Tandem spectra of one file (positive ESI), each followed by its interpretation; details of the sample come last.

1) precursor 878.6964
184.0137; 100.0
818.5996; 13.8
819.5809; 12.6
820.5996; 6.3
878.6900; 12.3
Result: Tentative composition C52H97NO7P+. This scan alone may not settle the call. Retention 23.8 min.

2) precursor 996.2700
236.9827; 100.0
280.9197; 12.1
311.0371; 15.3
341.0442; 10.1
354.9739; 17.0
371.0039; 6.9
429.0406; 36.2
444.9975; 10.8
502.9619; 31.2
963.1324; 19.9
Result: Reads as siloxane background ion. This scan alone may not settle the call. Estimated probability 0.93. Retention 23.6 min.

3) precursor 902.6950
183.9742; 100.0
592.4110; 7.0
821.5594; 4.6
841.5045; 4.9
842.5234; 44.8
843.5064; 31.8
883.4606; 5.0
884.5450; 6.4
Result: Tentative composition C54H97NO7P+. This scan alone may not settle the call. Some main peaks are unassigned, so the spectrum may be mixed. Retention 23.5 min.

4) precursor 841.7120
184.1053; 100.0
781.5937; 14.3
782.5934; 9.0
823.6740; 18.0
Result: Ion formula C49H98N2O6P+; adduct and structure open. This scan alone may not settle the call. Some main peaks are unassigned, so the spectrum may be mixed. Retention 24.0 min.

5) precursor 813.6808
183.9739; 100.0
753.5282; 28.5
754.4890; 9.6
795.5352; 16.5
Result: Tentative composition C47H94N2O6P+. This scan alone may not settle the call. Retention 23.5 min.

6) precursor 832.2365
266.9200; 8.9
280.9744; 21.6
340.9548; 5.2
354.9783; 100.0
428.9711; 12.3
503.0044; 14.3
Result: Reads as siloxane background ion. This scan alone may not settle the call. Estimated probability 0.93. Retention 23.3 min.

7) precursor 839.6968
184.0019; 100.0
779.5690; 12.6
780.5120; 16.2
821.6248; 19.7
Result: Tentative composition C49H96N2O6P+. This scan alone may not settle the call. Retention 23.2 min.

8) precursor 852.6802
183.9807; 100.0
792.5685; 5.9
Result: Tentative composition C50H95NO7P+. This scan alone may not settle the call. Retention 23.7 min.

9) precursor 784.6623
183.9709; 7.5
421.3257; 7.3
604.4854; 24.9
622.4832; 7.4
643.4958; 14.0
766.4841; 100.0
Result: Ion formula C46H90NO8+; adduct and structure open. This scan alone may not settle the call. Some main peaks are unassigned, so the spectrum may be mixed. Retention 23.4 min.

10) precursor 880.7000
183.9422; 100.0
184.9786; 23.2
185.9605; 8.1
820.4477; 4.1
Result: Tentative composition C52H97NO7P+. What was isolated is the M+2 isotope of that ion. Retention 23.7 min.

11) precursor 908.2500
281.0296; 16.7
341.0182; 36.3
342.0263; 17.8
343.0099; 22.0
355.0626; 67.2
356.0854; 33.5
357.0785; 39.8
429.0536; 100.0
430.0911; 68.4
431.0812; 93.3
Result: Reads as siloxane background ion. This scan alone may not settle the call. Estimated probability 0.93. Retention 23.9 min.

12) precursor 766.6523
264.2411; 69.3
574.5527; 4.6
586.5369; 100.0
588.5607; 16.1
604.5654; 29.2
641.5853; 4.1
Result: Likely formula C46H89NO8 ([M+H-H2O]+, ion C46H88NO7+). This scan alone may not settle the call. Estimated probability 0.92. Retention 23.4 min.

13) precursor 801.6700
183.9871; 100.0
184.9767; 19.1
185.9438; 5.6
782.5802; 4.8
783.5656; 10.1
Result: Tentative composition C46H92N2O6P+. What was isolated is the M+2 isotope of that ion. Retention 22.6 min.

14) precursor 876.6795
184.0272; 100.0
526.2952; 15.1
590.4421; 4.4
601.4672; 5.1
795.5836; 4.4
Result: Tentative composition C52H95NO7P+. This scan alone may not settle the call. Estimated probability 0.75. Retention 23.6 min.

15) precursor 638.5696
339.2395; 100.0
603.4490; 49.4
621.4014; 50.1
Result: Tentative composition C39H76NO5+. Class: Glycerolipids. This scan alone may not settle the call. Estimated probability 0.81. Retention 23.2 min.

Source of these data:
Organism or sample type: Homo sapiens
Instrument: LTQ Velos ETD
Preparation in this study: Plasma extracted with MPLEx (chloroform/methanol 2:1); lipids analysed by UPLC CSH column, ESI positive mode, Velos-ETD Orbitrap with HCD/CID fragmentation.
Material: blood plasma
Method: LC-MS/MS lipidomics, positive mode
Clinical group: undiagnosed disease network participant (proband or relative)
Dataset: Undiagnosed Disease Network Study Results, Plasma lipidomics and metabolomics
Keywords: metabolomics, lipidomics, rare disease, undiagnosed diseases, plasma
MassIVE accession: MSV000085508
